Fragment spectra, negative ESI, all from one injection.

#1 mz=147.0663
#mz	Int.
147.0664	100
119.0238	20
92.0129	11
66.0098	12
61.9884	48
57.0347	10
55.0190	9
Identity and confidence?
Ion formula C6H11O4-; adduct and structure open.

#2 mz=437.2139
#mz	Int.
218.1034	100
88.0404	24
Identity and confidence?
Ion formula C18H33N2O10-; adduct and structure open. Class: Organooxygen compounds.

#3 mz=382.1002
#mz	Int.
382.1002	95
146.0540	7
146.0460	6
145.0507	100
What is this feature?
[M-H]- of C14H17N5O8, probably S-N6-succinyladenosine, O=C(O)CC(Nc1ncnc2c1ncn2C1OC(CO)C(O)C1O)C(=O)O. A better scan would help confirm this.
Chance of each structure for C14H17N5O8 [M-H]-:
  S-N6-succinyladenosine, O=C(O)CC(Nc1ncnc2c1ncn2C1OC(CO)C(O)C1O)C(=O)O: 0.86
  none of these: 0.14

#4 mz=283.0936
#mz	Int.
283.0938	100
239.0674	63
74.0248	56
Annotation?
Likely formula C12H16N2O6 ([M-H]-, ion C12H15N2O6-).

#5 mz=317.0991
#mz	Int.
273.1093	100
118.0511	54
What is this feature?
Mass differences fit CO2 to 273.1093. Ion formula C12H17N2O8-; adduct and structure open.

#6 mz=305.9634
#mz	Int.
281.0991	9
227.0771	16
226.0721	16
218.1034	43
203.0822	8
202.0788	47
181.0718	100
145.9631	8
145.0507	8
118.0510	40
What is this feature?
Not annotated.

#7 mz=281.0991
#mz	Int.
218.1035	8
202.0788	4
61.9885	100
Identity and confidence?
Ion formula probably C9H17N2O8-.

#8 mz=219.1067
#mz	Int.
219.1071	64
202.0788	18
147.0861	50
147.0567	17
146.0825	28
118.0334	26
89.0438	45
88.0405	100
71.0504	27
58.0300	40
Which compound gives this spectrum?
Likely formula C9H17NO5 ([M-H]-, ion C9H16NO5-). The selected precursor is its M+1 isotope peak.
